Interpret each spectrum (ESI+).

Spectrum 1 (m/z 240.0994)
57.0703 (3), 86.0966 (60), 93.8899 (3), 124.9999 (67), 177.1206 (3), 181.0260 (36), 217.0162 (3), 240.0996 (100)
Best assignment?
Main product ions: 181.0260 C5H10O5P+, 124.9999 C2H6O4P+, 86.0966 C5H12N+. [M]+ of C8H19NO5P; a weak lead is C[N+](C)(C)CCOP(=O)(O)OCCC=O or something close to it. Likely class: Organic phosphoric acids and derivatives. RT 384 s.
Possible structures (probability): Glycero-3-phosphocholine, C[N+](C)(C)CCOP(=O)([O-])OCC(O)CO as [M+H-H2O]+ (0.30); C[N+](C)(C)CCOP(=O)(O)OCCC=O as [M]+ (0.21); C[N+](C)(C)CCOP(=O)([O-])OCC1CO1 as [M+H]+ (0.06); 2-oxopropyl 2-(trimethylazaniumyl)ethyl phosphate, CC(=O)COP(=O)([O-])OCC[N+](C)(C)C as [M]+ (0.06); other (0.37)

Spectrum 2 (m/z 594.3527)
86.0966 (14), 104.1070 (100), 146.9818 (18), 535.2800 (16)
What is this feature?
Fragment formulas: 535.2800 C27H45NaO7P+, 146.9818 C2H5NaO4P+, 104.1070 C5H14NO+. Tentatively the lipid LPC 22:4 (C30H54NO7P, [M+Na]+). RT 389 s.

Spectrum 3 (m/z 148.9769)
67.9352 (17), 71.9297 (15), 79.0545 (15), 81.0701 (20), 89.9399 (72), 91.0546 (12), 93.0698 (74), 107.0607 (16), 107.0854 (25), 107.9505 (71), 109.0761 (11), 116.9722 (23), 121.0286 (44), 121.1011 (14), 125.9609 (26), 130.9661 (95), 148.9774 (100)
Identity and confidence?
Likely iron adduct ion: FeC2H7NO3+. RT 392 s.

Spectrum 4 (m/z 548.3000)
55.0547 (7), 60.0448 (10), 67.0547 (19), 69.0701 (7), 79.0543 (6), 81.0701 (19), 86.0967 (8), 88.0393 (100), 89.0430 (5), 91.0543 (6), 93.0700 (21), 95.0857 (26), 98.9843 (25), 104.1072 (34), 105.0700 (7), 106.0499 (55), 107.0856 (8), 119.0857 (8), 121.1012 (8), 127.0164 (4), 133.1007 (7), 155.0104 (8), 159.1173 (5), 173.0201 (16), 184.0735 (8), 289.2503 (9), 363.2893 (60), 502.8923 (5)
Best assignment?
Main product ions: 363.2893 C23H39O3+, 88.0393 C3H6NO2+. Tentatively the lipid LPS 20:3 (C26H46NO9P, [M+H]+). RT 384 s.

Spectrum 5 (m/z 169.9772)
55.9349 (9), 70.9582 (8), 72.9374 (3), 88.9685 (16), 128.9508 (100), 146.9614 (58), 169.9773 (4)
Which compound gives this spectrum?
Likely inorganic or metal-containing ion. RT 387 s.

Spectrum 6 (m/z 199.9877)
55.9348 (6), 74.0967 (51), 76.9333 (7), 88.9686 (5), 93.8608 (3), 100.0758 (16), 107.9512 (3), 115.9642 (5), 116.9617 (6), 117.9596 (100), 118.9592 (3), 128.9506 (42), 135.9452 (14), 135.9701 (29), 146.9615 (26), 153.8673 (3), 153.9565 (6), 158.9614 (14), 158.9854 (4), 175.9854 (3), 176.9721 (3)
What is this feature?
Likely inorganic or metal-containing ion. RT 386 s.

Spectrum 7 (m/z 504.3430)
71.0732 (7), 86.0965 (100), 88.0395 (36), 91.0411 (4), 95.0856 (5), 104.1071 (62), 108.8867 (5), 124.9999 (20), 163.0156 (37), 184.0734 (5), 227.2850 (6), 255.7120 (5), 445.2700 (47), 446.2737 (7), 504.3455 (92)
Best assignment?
Probably LPC O-16:0, C24H52NO6P, as [M+Na]+. This ion alone may not settle the call. RT 383 s.

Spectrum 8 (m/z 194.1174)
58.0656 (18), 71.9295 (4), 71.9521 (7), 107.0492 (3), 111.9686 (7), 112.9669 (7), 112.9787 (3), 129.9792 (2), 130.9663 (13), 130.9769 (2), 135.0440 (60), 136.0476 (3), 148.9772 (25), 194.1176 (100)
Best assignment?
Fragment formulas: 135.0440 C8H7O2+, 107.0492 C7H7O+, 58.0656 C3H8N+. [M]+ of C11H16NO2; best candidate, uncertain: (4-carboxyphenyl)methyl-trimethylazanium, C[N+](C)(C)Cc1ccc(C(=O)O)cc1. RT 382 s.
Possible structures for C11H16NO2 [M]+ (probability): (4-carboxyphenyl)methyl-trimethylazanium, C[N+](C)(C)Cc1ccc(C(=O)O)cc1 (0.53); other (0.47)

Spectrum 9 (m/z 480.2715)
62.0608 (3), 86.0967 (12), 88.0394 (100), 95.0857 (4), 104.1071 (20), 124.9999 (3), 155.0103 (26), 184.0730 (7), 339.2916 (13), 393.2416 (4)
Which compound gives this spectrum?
Tentative composition C22H43NO8P+. This ion alone may not settle the call. RT 387 s.

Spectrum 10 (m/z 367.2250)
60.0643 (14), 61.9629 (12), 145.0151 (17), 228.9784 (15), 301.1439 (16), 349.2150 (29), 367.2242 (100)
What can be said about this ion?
Tentative composition C22H32NaO3+. This scan alone may not settle the call. RT 392 s.

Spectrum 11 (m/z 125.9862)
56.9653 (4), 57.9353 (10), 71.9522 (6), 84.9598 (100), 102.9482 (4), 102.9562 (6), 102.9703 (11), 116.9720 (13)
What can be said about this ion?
Likely inorganic or metal-containing ion. RT 392 s.

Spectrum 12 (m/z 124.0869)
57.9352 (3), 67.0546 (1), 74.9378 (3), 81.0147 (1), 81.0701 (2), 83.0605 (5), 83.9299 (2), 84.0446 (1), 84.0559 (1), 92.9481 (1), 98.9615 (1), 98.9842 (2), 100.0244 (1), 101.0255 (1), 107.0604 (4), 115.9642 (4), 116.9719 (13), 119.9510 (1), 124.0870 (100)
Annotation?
Likely inorganic or metal-containing ion. RT 383 s.

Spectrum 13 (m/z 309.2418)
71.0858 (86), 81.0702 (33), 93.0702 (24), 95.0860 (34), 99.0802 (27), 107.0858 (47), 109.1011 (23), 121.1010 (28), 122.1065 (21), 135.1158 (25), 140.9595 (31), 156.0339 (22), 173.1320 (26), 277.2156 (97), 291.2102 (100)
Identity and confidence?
Assigned ions: 277.2156 C18H29O2+, 121.1010 C9H13+, 107.0858 C8H11+, 95.0860 C7H11+, 81.0702 C6H9+, 71.0858 C5H11+. Tentative composition C19H33O3+. RT 391 s.

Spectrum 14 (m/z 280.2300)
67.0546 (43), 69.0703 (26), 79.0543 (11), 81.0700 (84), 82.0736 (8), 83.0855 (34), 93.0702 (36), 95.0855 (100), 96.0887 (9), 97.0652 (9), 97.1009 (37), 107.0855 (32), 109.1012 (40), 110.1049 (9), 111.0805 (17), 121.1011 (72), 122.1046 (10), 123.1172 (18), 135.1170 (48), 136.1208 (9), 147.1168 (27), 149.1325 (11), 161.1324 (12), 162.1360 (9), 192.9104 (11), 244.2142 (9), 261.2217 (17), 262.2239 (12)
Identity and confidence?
Fragments with one fitting formula: 79.0543 C6H7+, 69.0703 C5H9+, 67.0546 C5H7+. RT 391 s.

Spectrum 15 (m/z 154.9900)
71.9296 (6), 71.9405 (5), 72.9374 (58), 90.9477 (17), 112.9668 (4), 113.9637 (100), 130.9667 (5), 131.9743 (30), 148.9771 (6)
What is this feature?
Likely inorganic or metal-containing ion. RT 385 s.

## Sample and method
Organism or sample type: Mus musculus
MS platform: Q Exactive
Preparation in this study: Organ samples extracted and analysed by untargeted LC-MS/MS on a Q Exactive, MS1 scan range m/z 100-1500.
Sex: female
Material: spleen
Title: ABX 3D Mouse Plates 22-28
